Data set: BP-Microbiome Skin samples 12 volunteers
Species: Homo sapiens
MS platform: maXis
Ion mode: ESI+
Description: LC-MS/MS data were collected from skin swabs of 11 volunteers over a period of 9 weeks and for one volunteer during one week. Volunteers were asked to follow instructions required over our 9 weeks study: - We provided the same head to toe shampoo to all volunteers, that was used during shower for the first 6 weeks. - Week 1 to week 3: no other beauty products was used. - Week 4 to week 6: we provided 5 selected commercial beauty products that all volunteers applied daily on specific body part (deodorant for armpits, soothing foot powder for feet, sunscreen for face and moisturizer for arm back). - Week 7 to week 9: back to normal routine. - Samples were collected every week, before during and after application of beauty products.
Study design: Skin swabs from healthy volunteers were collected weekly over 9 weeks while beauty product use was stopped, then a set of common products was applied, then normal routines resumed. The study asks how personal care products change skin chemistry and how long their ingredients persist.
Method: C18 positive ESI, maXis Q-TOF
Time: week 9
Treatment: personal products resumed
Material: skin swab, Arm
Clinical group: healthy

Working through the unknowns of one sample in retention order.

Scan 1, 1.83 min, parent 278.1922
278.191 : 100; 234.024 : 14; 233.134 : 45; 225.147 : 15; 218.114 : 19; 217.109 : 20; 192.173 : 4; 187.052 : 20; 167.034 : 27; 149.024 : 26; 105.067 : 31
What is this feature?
Best ion formula, uncertain: C20H24N+. A better scan would help confirm this.

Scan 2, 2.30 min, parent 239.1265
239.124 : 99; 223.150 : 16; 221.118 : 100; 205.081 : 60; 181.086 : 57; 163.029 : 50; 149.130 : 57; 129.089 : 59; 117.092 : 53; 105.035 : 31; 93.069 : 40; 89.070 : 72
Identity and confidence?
Mass differences fit C6H10O4 to 93.069. Low-mass fragments fit 117.092 C6H13O2+, 89.070 C3H9N2O+.

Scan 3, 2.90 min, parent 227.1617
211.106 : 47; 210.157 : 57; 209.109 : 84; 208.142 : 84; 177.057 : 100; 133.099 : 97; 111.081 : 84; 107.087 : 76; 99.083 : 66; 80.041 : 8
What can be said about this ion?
Unknown.

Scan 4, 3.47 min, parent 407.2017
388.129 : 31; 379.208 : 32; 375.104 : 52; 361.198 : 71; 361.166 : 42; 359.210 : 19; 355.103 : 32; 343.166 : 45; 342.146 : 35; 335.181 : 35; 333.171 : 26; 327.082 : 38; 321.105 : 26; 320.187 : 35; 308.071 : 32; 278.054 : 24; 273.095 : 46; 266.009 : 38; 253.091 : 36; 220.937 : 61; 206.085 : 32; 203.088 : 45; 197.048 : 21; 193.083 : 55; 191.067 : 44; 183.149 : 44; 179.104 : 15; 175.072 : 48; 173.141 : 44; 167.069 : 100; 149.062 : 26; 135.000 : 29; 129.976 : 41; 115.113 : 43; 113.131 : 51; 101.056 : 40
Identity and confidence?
Mass differences fit CO to 379.208, CH2O2 to 361.198. Low-mass fragments fit 115.113 C7H15O+, 113.131 C8H17+.

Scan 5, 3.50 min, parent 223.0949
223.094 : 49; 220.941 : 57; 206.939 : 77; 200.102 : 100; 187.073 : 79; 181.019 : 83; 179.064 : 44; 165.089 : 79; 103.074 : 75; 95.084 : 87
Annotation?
Best ion formula, uncertain: C10H16NaO4+. Another ion of the same compound would help confirm this.

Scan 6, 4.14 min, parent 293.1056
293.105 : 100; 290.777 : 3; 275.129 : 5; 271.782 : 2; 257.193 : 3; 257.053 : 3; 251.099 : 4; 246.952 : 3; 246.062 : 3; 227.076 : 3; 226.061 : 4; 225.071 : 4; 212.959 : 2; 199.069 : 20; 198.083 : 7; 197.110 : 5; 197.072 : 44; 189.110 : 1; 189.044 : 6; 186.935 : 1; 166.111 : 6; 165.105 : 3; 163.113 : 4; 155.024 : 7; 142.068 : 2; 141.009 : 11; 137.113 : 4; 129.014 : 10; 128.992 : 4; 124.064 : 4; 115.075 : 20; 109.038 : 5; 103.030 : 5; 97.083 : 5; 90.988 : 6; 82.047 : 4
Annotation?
Likely Climbazole, CC(C)(C)C(=O)C(Oc1ccc(Cl)cc1)n1ccnc1 (C15H17ClN2O2, [M+H]+). Confidence 0.74.
Peaks:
115.075: C6H11O2+
141.009: C7H6ClO+
197.110: C12H18Cl+
226.061: C11H13ClNO2+
293.105: C15H18ClN2O2+ (precursor)
Ranked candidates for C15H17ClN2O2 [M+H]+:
Climbazole, CC(C)(C)C(=O)C(Oc1ccc(Cl)cc1)n1ccnc1 74%
something else 26%

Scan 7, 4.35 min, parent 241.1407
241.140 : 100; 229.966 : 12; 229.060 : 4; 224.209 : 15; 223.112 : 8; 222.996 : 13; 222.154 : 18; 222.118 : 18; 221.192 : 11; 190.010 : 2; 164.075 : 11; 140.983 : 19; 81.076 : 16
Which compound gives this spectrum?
Best ion formula, uncertain: C11H22NaO4+. Another ion of the same compound would help confirm this. Much of the strong signal is not assigned to this ion.

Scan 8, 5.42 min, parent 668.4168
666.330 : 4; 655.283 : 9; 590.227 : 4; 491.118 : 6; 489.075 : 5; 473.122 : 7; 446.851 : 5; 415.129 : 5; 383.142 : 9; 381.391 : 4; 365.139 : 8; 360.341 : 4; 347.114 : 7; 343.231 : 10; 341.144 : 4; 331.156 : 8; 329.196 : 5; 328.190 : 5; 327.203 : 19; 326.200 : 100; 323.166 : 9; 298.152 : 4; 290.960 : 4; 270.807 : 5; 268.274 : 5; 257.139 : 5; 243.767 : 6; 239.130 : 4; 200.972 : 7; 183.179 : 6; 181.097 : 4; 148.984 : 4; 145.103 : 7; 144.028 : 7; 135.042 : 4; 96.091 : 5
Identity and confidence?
Candidate ion formulas, none certain: C36H62NO8S+, score 0.12.

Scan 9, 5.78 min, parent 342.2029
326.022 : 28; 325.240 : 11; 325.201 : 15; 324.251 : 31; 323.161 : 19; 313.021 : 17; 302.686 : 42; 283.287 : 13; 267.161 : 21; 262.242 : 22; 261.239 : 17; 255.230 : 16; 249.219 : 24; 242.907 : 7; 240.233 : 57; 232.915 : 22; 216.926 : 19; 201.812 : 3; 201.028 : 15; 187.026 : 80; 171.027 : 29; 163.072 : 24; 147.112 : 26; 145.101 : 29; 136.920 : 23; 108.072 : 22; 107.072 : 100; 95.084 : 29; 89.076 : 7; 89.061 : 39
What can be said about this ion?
Low-mass fragments fit 147.112 C6H15N2O2+, 89.061 C4H9O2+. Often a marker: 89.061 (polyethylene glycol unit); isomers are possible.

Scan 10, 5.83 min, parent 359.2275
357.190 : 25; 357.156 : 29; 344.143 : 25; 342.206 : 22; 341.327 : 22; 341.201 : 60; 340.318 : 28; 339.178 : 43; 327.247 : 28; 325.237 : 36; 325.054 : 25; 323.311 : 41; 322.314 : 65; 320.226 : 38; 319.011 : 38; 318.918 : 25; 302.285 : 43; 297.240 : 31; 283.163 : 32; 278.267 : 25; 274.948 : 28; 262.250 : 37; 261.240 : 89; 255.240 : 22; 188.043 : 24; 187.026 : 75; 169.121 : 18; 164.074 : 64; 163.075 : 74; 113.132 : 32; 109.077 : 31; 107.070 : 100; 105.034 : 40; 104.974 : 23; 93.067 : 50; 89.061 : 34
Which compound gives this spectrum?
Low-mass fragments fit 113.132 C8H17+, 109.077 C6H9N2+, 107.070 C4H11O3+, 89.061 C4H9O2+. Often a marker: 89.061 (polyethylene glycol unit); isomers are possible.

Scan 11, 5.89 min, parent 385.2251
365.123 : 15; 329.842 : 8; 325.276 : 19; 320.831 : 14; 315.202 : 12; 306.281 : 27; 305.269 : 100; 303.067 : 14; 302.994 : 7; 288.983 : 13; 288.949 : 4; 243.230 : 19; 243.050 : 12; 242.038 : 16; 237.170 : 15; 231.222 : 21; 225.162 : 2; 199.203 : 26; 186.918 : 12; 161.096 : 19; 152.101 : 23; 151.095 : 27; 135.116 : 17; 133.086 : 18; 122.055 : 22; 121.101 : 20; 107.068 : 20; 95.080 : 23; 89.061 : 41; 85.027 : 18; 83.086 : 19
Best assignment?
Composition C17H37O7S+; not identified further. A better scan would help confirm this.

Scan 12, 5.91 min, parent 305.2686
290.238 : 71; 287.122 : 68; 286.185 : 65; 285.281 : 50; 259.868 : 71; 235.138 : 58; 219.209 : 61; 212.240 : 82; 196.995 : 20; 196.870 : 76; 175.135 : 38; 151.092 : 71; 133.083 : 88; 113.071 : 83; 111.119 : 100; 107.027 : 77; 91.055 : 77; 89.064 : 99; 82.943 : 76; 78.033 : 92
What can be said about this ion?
Best ion formula, uncertain: C17H37O4+. A better scan would help confirm this. Much of the strong signal is not assigned to this ion.

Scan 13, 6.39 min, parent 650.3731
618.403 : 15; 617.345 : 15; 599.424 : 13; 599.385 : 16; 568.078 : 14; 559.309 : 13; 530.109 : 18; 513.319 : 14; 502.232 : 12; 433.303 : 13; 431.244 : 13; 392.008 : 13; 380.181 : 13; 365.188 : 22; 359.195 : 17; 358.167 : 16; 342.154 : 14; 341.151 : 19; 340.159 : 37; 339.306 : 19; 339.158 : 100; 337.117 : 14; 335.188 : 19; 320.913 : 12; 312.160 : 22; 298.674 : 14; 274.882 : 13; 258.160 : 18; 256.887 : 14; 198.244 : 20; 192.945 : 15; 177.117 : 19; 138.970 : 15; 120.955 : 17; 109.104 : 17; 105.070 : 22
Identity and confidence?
Mass differences fit C3H9NO2 to 559.309. Low-mass fragments fit 105.070 C8H9+.

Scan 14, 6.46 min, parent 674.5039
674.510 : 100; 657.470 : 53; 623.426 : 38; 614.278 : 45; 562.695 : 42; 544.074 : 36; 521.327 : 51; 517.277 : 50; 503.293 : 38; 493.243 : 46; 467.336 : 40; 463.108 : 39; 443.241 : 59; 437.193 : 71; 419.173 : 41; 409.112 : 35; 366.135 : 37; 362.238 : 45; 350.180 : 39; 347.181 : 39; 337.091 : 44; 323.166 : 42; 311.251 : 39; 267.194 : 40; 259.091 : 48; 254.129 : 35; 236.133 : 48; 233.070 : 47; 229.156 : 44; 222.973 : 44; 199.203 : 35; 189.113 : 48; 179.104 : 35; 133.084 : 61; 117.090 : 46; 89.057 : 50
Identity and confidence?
Best ion formula, uncertain: C33H72NO12+. The call may need more than this one scan. Much of the strong signal is not assigned to this ion.

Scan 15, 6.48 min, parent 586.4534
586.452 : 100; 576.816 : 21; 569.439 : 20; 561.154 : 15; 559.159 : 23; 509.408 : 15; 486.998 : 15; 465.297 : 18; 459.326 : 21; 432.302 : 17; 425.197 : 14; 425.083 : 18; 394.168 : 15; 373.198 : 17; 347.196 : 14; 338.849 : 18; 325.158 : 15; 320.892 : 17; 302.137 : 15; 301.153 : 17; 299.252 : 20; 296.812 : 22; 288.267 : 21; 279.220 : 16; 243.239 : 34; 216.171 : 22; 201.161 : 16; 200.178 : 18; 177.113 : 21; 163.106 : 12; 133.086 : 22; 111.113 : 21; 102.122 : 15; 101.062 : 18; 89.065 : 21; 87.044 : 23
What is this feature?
Best ion formula, uncertain: C29H64NO10+. The call may need more than this one scan. Much of the strong signal is not assigned to this ion.

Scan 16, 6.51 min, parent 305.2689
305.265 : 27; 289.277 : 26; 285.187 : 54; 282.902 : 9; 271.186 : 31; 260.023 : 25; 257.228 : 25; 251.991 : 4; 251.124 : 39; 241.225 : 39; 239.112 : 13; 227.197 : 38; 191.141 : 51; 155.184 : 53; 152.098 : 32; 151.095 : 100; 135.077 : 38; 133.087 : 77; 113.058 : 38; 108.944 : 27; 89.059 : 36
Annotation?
Best ion formula, uncertain: C17H37O4+. A better scan would help confirm this. Much of the strong signal is not assigned to this ion.
